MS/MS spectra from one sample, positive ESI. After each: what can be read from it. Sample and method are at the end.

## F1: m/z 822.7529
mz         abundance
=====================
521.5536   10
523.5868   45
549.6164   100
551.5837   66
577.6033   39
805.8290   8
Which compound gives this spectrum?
Tentative composition C51H100NO6+. This scan alone may not settle the call. It comes off at 4238 s.

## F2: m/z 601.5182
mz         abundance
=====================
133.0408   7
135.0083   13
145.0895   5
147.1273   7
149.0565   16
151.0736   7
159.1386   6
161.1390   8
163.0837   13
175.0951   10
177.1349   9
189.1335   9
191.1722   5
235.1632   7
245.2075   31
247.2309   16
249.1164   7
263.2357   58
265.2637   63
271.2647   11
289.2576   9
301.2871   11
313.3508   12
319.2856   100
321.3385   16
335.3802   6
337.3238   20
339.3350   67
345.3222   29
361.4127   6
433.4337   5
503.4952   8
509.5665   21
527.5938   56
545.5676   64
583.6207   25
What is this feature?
Tentative composition C39H69O4+. Some main peaks are unassigned, so the spectrum may be mixed. It comes off at 4242 s.

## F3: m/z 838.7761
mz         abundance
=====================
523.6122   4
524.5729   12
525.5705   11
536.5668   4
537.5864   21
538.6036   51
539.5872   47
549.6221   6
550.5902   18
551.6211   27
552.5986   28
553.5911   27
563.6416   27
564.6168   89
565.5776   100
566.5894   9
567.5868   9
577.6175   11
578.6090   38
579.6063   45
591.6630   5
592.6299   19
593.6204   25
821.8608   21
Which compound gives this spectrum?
Tentative composition C52H102NO6+. The selected precursor is its M+2 isotope peak. It comes off at 4246 s.

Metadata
Organism or sample type: Homo sapiens
Instrument: LTQ Orbitrap Velos
Study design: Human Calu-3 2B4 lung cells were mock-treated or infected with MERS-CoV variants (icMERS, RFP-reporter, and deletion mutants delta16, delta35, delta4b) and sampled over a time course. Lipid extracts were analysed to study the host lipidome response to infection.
Time: 12 hours
Method: lipidomics, positive mode
Treatment: MERS-CoV expressing RFP infection
Material: Calu-3 2B4 cells
Study: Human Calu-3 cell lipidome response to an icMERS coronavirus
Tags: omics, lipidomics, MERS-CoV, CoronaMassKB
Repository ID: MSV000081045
